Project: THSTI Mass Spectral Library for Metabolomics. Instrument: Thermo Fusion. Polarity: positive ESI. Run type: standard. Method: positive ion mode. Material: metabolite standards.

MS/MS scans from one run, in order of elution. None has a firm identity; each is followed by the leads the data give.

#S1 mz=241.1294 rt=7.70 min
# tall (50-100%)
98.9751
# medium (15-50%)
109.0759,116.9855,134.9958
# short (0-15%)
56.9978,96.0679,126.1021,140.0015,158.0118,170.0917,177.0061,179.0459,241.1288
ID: Best ion formula, uncertain: C10H17N4O3+. The call may need more than this one scan. Some main peaks are unassigned, so the spectrum may be mixed.

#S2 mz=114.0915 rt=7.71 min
# tall (50-100%)
114.0911 [C6H12NO+ precursor]
# short (0-15%)
54.9250,54.9885,57.9397,79.0542 [C6H7+],91.8816,96.0806 [C6H10N+],97.0647 [C6H9O+]
ID: Likely formula C6H11NO ([M+H]+, ion C6H12NO+).
Ranked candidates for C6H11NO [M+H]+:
- Caprolactam, OC1=NCCCCC1 44%
- Cyclohexanone oxime, ON=C1CCCCC1 5%
- 4-iminocyclohexan-1-ol, N=C1CCC(O)CC1 4%
- not listed 47%

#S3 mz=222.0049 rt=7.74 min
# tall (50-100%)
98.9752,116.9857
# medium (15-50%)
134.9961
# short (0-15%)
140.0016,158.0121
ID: Probably not a sample metabolite as such: calcium adduct ion, CaC6H9NO4Na+.

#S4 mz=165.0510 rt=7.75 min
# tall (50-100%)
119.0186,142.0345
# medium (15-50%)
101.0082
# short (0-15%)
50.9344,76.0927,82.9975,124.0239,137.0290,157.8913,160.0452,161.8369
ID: Probably not a sample metabolite as such: magnesium adduct ion, MgC6H9N2O2+.

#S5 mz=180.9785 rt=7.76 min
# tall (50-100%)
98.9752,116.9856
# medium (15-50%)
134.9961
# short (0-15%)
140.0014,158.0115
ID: Reads as inorganic or metal-containing ion.

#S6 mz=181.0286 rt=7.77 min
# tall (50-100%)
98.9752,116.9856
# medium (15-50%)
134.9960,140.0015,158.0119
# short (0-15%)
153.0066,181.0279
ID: Probably not a sample metabolite as such: calcium adduct ion, CaC6H9N2O2+.

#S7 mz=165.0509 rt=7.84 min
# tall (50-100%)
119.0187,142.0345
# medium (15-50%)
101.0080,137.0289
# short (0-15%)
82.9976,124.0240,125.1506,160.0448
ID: Probably not a sample metabolite as such: magnesium adduct ion, MgC6H9N2O2+.

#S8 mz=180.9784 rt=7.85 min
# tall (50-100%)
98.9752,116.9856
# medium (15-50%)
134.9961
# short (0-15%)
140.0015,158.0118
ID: Reads as inorganic or metal-containing ion.

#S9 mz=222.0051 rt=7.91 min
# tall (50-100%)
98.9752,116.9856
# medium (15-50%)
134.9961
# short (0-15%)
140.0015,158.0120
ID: Probably not a sample metabolite as such: calcium adduct ion, CaC6H9NO4Na+.

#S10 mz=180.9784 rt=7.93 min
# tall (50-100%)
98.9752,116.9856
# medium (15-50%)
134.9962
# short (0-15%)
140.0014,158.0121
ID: Reads as inorganic or metal-containing ion.

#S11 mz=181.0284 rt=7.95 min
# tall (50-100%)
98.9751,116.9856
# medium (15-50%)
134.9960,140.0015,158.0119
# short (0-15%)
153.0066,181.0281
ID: Probably not a sample metabolite as such: calcium adduct ion, CaC6H9N2O2+.

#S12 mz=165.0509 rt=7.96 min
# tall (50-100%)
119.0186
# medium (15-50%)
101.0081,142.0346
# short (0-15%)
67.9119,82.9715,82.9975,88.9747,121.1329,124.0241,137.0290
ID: Probably not a sample metabolite as such: magnesium adduct ion, MgC6H9N2O2+.

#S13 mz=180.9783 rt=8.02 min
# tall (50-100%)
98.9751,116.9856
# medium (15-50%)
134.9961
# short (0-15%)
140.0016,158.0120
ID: Reads as inorganic or metal-containing ion.

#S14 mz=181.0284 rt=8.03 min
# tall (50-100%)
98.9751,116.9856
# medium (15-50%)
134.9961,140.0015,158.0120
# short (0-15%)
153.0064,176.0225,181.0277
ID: Probably not a sample metabolite as such: calcium adduct ion, CaC6H9N2O2+.

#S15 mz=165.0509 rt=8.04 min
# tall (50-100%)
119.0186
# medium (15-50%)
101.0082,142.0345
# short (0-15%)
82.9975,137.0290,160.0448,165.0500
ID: Probably not a sample metabolite as such: magnesium adduct ion, MgC6H9N2O2+.

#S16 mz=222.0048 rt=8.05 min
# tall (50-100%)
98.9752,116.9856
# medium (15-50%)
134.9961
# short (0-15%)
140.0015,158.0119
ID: Probably not a sample metabolite as such: calcium adduct ion, CaC6H9NO4Na+.
